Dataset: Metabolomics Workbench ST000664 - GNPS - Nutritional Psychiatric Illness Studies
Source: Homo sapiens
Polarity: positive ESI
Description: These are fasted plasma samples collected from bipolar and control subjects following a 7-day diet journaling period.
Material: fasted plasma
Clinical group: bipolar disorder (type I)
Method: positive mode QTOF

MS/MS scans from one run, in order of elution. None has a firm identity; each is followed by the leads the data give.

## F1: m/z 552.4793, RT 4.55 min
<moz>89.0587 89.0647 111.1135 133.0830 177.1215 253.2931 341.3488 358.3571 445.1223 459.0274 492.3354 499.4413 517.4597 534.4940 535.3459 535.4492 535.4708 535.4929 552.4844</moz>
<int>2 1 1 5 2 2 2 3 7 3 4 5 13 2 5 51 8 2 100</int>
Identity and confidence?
Ranked ion formulas (unconfirmed): C37H62NO2+ (score 0.12, explains 24%). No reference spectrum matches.

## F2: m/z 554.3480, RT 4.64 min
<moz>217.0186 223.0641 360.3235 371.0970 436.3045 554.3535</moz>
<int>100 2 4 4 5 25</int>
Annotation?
Ranked ion formulas (unconfirmed): C30H52NO6S+ (score 0.10, explains 71%). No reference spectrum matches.

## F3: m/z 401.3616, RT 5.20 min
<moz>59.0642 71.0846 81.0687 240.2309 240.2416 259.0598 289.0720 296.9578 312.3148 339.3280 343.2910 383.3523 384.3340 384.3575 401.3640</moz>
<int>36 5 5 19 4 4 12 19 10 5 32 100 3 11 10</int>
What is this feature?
Losses from the precursor: H2O to 383.3523. Tentative composition C24H49O4+. A better scan would help confirm this.

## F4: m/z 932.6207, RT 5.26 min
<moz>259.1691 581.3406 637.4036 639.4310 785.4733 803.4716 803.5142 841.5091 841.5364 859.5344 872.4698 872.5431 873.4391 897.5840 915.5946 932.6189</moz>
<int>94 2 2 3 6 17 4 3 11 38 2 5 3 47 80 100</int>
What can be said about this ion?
Losses from the precursor: NH3 to 915.5946, H2O + NH3 to 897.5840. No formula scored well. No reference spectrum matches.

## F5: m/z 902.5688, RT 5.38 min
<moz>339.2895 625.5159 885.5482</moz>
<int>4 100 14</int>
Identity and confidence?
Losses from the precursor: NH3 to 885.5482. Likely formula C47H81O13P ([M+NH4]+, ion C47H85NO13P+). Class: Glycerophospholipids. (p = 0.82)

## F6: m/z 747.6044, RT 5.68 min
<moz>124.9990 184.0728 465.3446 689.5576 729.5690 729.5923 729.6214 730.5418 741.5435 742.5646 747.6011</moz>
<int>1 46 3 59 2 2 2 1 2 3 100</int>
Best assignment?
Ranked ion formulas (unconfirmed): C41H84N2O7P+ (score 0.15, explains 73%). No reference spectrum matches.

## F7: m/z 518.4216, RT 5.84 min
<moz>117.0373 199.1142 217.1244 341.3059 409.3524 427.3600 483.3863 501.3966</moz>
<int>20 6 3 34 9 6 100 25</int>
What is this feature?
Losses from the precursor: NH3 to 501.3966, H2O + NH3 to 483.3863. Ranked ion formulas (unconfirmed): C29H60NO4S+ (score 0.39, explains 83%). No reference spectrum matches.

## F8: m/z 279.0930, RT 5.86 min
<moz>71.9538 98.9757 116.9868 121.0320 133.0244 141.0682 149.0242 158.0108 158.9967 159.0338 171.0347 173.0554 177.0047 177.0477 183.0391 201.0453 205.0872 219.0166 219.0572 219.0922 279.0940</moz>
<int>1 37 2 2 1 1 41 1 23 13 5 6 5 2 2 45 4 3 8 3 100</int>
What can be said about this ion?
Composition C18H16OP+; not identified further.

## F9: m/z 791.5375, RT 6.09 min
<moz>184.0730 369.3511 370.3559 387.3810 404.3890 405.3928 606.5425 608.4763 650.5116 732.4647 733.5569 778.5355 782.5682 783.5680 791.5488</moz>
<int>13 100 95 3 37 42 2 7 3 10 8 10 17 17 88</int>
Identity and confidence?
Tentative composition C43H78NNaO8P+.

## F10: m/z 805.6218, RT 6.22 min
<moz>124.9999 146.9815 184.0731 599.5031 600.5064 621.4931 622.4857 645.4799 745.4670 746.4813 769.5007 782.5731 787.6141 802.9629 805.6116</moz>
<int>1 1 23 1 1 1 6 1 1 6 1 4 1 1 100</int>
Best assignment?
Tentative composition C45H87N2NaO6P+. Another ion of the same compound would help confirm this. (p = 0.77)

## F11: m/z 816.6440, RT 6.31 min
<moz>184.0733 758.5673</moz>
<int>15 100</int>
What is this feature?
Main product ions: 758.5673 C42H81NO8P+, 184.0733 C5H15NO4P+. Likely formula C46H90NO8P ([M+H]+, ion C46H91NO8P+). Class: Glycerophospholipids. (p = 0.72)

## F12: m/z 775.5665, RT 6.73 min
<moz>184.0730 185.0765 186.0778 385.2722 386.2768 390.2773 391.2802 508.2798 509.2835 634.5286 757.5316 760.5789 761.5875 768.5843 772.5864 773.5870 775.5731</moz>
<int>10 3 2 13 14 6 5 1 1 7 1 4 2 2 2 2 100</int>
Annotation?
Tentatively the lipid PC 34:2;O (C42H80NO9P, [M+H]+). The selected precursor is its M+1 isotope peak. (p = 0.58)

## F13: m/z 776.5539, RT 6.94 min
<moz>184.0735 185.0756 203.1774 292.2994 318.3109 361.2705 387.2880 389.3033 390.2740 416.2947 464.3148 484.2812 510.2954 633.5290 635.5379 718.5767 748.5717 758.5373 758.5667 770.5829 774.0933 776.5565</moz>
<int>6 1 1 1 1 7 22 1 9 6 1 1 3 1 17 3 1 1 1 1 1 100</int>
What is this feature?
Losses from the precursor: C2H8NO4P to 635.5379. Fragment formulas: 387.2880 C25H39O3+, 184.0735 C5H15NO4P+. Composition C45H79NO7P+; not identified further.

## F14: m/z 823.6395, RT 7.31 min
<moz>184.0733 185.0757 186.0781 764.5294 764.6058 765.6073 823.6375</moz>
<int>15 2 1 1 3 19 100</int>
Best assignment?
Tentatively the lipid PC O-40:5 (C48H88NO7P, [M+H]+). The selected precursor is its M+1 isotope peak. (p = 0.52)

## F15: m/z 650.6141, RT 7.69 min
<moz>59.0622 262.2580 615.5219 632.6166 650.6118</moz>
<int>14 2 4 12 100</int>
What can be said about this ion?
Reads as inorganic or metal-containing ion. A better scan would help confirm this. (p = 0.74)
